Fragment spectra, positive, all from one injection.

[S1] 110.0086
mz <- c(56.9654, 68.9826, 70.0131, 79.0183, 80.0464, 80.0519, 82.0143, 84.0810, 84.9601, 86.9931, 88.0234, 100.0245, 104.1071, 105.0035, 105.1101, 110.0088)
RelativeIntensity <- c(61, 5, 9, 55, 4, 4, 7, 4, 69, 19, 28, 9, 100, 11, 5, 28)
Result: No confident formula. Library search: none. It comes off at 1.2 min.

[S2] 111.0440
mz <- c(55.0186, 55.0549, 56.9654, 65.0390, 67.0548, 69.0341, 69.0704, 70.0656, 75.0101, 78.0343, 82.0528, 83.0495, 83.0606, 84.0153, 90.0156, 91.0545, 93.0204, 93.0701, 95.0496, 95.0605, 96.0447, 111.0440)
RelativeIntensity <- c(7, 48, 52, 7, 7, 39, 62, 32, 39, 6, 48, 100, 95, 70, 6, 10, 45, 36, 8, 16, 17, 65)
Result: Losses from the precursor: CO to 83.0495, C2H2O to 69.0341. Fragments with one fitting formula: 95.0496 C6H7O+, 83.0495 C5H7O+, 69.0341 C4H5O+, 67.0548 C5H7+, 65.0390 C5H5+. No confident formula. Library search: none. It comes off at 1.5 min.

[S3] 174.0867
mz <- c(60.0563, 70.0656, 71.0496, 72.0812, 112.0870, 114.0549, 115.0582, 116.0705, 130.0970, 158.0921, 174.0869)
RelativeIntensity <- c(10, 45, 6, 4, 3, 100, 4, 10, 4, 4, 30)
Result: [M+H]+ of C6H11N3O3; best candidate, uncertain: 2-oxoarginine, N=C(N)NCCCC(=O)C(=O)O. It comes off at 1.4 min.
Peak assignments: 70.0656 = C4H8N+ | 71.0496 = C4H7O+ | 114.0549 = C5H8NO2+ | 116.0705 = C5H10NO2+ | 130.0970 = C5H12N3O+ | 174.0869 = C6H12N3O3+ (precursor)
Chance of each structure for C6H11N3O3 [M+H]+: 2-oxoarginine, N=C(N)NCCCC(=O)C(=O)O 0.53 | other 0.47

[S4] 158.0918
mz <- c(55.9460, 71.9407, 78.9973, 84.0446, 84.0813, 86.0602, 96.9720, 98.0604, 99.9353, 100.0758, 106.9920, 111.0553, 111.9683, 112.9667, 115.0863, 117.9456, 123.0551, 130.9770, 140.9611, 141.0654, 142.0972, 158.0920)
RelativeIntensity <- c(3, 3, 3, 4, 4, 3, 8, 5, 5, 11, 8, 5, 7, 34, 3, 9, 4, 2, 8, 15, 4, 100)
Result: Likely formula C6H11N3O2 ([M+H]+, ion C6H12N3O2+). It comes off at 1.3 min.

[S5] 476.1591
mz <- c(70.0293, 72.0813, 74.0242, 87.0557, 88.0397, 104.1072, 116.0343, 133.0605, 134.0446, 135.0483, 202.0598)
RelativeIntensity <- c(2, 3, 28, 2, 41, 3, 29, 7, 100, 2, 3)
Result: Fragments with one fitting formula: 116.0343 C4H6NO3+, 88.0397 C3H6NO2+, 74.0242 C2H4NO2+. No confident formula. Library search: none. It comes off at 1.4 min.

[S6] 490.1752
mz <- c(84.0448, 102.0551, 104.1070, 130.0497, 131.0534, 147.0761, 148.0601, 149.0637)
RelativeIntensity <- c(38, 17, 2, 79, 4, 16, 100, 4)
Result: Likely magnesium adduct ion: MgC17H30N4O11+. It comes off at 1.4 min.

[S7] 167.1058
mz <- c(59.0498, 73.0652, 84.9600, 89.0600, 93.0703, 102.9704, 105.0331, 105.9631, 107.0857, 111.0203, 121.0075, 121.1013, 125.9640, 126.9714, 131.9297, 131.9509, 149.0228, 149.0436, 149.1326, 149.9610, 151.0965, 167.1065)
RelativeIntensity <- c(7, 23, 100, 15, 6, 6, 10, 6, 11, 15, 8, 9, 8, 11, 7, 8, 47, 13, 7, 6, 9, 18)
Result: Likely formula C10H14O2 ([M+H]+, ion C10H15O2+). Some main peaks are unassigned, so the spectrum may be mixed. It comes off at 1.0 min.

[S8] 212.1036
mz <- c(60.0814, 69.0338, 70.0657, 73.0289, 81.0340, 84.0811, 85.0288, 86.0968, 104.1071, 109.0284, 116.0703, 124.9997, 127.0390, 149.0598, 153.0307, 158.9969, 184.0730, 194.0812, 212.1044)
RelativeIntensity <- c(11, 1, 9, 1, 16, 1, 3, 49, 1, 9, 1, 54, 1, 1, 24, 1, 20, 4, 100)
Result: Likely 2-[ethoxy(hydroxy)phosphoryl]oxyethyl-trimethylazanium, CCOP(=O)(O)OCC[N+](C)(C)C (C7H19NO4P, [M]+). It comes off at 1.4 min.
Peak assignments: 60.0814 = C3H10N+ protonated trimethylamine | 70.0657 = C4H8N+ | 81.0340 = C5H5O+ | 86.0968 = C5H12N+ | 124.9997 = C2H6O4P+ | 153.0307 = C4H10O4P+ | 184.0730 = C5H15NO4P+ phosphocholine head group | 212.1044 = C7H19NO4P+ (precursor)
Chance of each structure for C7H19NO4P [M]+: 2-[ethoxy(hydroxy)phosphoryl]oxyethyl-trimethylazanium, CCOP(=O)(O)OCC[N+](C)(C)C 0.76 | other 0.24

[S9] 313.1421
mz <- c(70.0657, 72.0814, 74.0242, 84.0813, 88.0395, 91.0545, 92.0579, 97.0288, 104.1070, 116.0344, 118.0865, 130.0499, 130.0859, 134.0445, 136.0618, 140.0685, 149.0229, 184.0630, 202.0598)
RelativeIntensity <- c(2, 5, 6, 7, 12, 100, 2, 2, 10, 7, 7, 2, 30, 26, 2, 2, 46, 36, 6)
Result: [M+H]+ of C19H20O4; a weak lead is Benzyl butyl phthalate, CCCCOC(=O)c1ccccc1C(=O)OCc1ccccc1 or something close to it. This scan alone may not settle the call. It comes off at 1.5 min.
Peak assignments: 91.0545 = C7H7+ | 149.0229 = C8H5O3+
Chance of each structure for C19H20O4 [M+H]+: Benzyl butyl phthalate, CCCCOC(=O)c1ccccc1C(=O)OCc1ccccc1 0.66 | other 0.34

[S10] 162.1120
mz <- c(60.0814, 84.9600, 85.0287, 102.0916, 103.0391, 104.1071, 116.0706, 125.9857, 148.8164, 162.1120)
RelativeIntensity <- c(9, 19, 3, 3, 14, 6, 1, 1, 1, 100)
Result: Ion formula C7H16NO3+; adduct and structure open. It comes off at 1.3 min.
Peak assignments: 60.0814 = C3H10N+ | 85.0287 = C4H5O2+ | 102.0916 = C5H12NO+ | 103.0391 = C4H7O3+ | 104.1071 = C5H14NO+ | 162.1120 = C7H16NO3+ (precursor)

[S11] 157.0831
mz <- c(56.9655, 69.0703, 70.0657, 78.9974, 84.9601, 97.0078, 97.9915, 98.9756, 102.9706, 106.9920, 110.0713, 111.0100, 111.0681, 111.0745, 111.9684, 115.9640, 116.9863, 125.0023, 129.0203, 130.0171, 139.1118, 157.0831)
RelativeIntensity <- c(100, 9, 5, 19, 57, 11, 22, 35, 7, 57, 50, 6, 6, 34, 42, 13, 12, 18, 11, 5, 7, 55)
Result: Tentative composition C6H14NaO3+. This scan alone may not settle the call. Some main peaks are unassigned, so the spectrum may be mixed. It comes off at 1.1 min.

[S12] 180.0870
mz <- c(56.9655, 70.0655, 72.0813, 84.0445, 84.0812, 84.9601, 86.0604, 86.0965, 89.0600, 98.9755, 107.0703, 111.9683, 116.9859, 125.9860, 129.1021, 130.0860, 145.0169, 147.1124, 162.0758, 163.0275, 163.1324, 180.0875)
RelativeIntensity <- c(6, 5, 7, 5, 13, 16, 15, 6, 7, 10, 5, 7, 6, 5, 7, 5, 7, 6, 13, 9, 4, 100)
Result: Losses from the precursor: H2O to 162.0758. Fragments with one fitting formula: 130.0860 C6H12NO2+, 129.1021 C6H13N2O+, 107.0703 C4H11O3+, 89.0600 C4H9O2+, 86.0604 C4H8NO+, 72.0813 C4H10N+, 70.0655 C4H8N+. Commonly read as 89.0600 (polyethylene glycol unit), 70.0655 (proline immonium), though other structures fit. No confident formula. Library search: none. It comes off at 1.2 min.

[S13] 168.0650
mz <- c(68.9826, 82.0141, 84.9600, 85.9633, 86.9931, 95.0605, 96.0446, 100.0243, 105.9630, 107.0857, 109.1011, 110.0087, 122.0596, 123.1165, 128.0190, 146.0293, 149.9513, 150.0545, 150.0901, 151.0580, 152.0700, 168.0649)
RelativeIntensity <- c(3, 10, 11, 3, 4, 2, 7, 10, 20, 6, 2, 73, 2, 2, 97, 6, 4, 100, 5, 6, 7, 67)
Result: Tentative composition C8H10NO3+. Some main peaks are unassigned, so the spectrum may be mixed. It comes off at 1.3 min.

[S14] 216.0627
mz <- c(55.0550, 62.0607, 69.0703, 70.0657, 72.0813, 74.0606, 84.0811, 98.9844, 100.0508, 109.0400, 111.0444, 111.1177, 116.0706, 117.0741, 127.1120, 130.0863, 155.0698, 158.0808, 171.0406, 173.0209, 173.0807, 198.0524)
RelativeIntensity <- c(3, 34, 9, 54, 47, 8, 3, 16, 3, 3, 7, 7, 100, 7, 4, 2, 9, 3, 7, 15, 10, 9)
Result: Likely glycerol-3-phosphoethanolamine, NCCOP(=O)(O)OCC(O)CO (C5H14NO6P, [M+H]+). This scan alone may not settle the call. It comes off at 1.4 min.
Peak assignments: 62.0607 = C2H8NO+ | 69.0703 = C5H9+ | 70.0657 = C4H8N+ | 72.0813 = C4H10N+ | 74.0606 = C3H8NO+ | 98.9844 = H4O4P+ | 116.0706 = C5H10NO2+ | 171.0406 = C4H12O5P+ | 173.0209 = C3H10O6P+ | 198.0524 = C5H13NO5P+
Chance of each structure for C5H14NO6P [M+H]+: glycerol-3-phosphoethanolamine, NCCOP(=O)(O)OCC(O)CO 0.73 | other 0.27

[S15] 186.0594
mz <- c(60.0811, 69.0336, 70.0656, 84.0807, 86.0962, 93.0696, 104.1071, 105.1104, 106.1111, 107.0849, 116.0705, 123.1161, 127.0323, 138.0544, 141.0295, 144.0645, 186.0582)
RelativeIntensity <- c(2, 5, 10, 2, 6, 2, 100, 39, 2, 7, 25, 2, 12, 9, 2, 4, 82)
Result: Fragments with one fitting formula: 116.0705 C5H10NO2+, 107.0849 C8H11+, 70.0656 C4H8N+, 69.0336 C4H5O+. No confident formula. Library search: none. It comes off at 1.5 min.

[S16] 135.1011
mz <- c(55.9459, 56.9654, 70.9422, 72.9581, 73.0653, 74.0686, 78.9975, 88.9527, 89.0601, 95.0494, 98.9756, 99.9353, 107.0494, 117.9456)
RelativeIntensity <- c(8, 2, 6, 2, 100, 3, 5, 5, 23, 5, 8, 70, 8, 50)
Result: Likely 2-(2-Ethoxyethoxy)ethanol, CCOCCOCCO (C6H14O3, [M+H]+). It comes off at 1.1 min.
Peak assignments: 73.0653 = C4H9O+ | 89.0601 = C4H9O2+
Chance of each structure for C6H14O3 [M+H]+: 2-(2-Ethoxyethoxy)ethanol, CCOCCOCCO 0.78 | other 0.22

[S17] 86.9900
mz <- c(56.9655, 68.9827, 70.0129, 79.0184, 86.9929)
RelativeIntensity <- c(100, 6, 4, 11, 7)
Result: Reads as inorganic or metal-containing ion. It comes off at 1.1 min.

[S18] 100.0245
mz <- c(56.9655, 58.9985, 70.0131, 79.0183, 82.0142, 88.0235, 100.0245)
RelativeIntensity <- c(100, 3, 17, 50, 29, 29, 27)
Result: Losses from the precursor: H2O to 82.0142, CH2O to 70.0131. No confident formula. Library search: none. It comes off at 1.2 min.

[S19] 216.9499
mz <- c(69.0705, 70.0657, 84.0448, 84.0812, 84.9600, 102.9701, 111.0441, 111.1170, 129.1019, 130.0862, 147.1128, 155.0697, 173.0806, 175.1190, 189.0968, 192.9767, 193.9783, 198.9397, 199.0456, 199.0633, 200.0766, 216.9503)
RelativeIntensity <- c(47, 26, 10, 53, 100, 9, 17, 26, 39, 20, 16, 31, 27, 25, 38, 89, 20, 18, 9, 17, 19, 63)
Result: Reads as inorganic or metal-containing ion. This scan alone may not settle the call. It comes off at 1.2 min.

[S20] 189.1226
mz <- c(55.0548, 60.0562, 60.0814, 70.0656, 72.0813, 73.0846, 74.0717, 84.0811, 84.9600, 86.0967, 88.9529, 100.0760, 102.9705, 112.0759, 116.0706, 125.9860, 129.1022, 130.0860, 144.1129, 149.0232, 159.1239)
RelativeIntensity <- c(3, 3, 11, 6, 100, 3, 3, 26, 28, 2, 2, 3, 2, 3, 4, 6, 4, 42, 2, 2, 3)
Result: Likely formula C8H16N2O3 ([M+H]+, ion C8H17N2O3+). It comes off at 1.3 min.
Peak assignments: 60.0814 = C3H10N+ | 70.0656 = C4H8N+ | 72.0813 = C4H10N+ | 84.0811 = C5H10N+ | 130.0860 = C6H12NO2+

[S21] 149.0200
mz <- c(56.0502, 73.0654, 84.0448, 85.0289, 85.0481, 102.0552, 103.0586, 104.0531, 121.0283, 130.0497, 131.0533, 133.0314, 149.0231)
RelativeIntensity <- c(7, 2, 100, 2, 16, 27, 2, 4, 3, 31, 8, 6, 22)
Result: Tentative composition C6H6NaO3+. This ion alone may not settle the call. Some main peaks are unassigned, so the spectrum may be mixed. It comes off at 1.5 min.

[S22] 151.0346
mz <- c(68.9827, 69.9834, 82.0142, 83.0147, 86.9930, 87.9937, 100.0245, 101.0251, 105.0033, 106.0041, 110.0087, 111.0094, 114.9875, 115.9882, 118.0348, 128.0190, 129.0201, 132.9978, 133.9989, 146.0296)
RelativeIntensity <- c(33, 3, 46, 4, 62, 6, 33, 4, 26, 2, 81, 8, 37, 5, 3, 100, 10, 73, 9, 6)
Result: Likely magnesium adduct ion: MgC5H7N2O2+. It comes off at 1.2 min.

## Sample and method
The study covers: Bacteria, Fungi
Mass spectrometer: Q Exactive Plus
Study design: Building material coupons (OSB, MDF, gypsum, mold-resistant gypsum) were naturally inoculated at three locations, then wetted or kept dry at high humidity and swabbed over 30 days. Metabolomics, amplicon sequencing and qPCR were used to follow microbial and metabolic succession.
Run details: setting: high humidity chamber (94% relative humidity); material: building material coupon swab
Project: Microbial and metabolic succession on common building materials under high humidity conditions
Tags: metabolomics, built environment
